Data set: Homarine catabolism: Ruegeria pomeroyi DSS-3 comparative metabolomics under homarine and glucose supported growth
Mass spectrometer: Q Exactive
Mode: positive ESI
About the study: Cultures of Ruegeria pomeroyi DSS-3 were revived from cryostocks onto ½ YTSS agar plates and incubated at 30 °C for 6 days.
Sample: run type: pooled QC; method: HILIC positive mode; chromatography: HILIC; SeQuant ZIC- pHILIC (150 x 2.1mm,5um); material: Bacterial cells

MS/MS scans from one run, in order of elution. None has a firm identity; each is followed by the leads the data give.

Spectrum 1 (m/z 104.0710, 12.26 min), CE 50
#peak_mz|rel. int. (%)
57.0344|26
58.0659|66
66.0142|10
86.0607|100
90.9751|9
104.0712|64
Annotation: [M+H]+ of C4H9NO2; a weak lead is 3-aminoisobutanoic acid, CC(CN)C(=O)O or something close to it.
Structure candidates for C4H9NO2 [M+H]+, most likely first: 3-aminoisobutanoic acid, CC(CN)C(=O)O 0.40 | something else 0.60
Fragment ions: 57.0344 C3H5O+ (CH5NO lost) | 58.0659 C3H8N+ (CH2O2 lost) | 86.0607 C4H8NO+ (H2O lost) | 104.0712 C4H10NO2+ (precursor)

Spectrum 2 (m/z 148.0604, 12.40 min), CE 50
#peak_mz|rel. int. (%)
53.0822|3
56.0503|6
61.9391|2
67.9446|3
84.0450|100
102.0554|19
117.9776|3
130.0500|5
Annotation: Tentatively glutamic acid, NC(CCC(=O)O)C(=O)O (C5H9NO4, [M+H]+). Likely class: Carboxylic acids and derivatives.
Structure candidates for C5H9NO4 [M+H]+, most likely first: glutamic acid, NC(CCC(=O)O)C(=O)O 0.61 | something else 0.39
Fragment ions: 56.0503 C3H6N+ (C2H4O4 lost) | 84.0450 C4H6NO+ (CH2O2 + H2O lost) | 102.0554 C4H8NO2+ (CH2O2 lost) | 130.0500 C5H8NO3+ (H2O lost)

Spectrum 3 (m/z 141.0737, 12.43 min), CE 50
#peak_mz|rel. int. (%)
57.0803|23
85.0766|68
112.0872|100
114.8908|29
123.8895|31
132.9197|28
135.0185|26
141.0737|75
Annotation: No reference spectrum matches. No formula scored well. The spectrum may be mixed.

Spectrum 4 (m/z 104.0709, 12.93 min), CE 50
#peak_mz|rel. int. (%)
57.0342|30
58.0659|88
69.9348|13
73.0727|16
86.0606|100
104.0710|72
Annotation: [M+H]+ of C4H9NO2; a weak lead is 3-aminoisobutanoic acid, CC(CN)C(=O)O or something close to it.
Structure candidates for C4H9NO2 [M+H]+, most likely first: 3-aminoisobutanoic acid, CC(CN)C(=O)O 0.34 | something else 0.66
Fragment ions: 57.0342 C3H5O+ (CH5NO lost) | 58.0659 C3H8N+ (CH2O2 lost) | 86.0606 C4H8NO+ (H2O lost) | 104.0710 C4H10NO2+ (precursor)

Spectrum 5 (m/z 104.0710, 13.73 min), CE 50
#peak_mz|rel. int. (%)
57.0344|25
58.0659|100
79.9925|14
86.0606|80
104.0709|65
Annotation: [M+H]+ of C4H9NO2; a weak lead is 3-aminoisobutanoic acid, CC(CN)C(=O)O or something close to it.
Structure candidates for C4H9NO2 [M+H]+, most likely first: 3-aminoisobutanoic acid, CC(CN)C(=O)O 0.35 | something else 0.65
Fragment ions: 57.0344 C3H5O+ (CH5NO lost) | 58.0659 C3H8N+ (CH2O2 lost) | 86.0606 C4H8NO+ (H2O lost) | 104.0709 C4H10NO2+ (precursor)

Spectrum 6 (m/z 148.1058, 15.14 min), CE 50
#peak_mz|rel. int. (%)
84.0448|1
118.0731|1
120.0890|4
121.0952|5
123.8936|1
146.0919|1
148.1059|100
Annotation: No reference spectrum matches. No formula scored well. Mass differences fit HCN to 121.0952.

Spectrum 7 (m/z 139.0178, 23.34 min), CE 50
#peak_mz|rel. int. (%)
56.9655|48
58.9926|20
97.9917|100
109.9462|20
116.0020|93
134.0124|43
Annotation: Likely calcium adduct ion: CaC4H7N2O+.

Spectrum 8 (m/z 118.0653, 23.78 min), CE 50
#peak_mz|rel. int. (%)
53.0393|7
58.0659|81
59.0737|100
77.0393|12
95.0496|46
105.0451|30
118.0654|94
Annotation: Ion formula C8H8N+; adduct and structure open. The spectrum may be mixed.
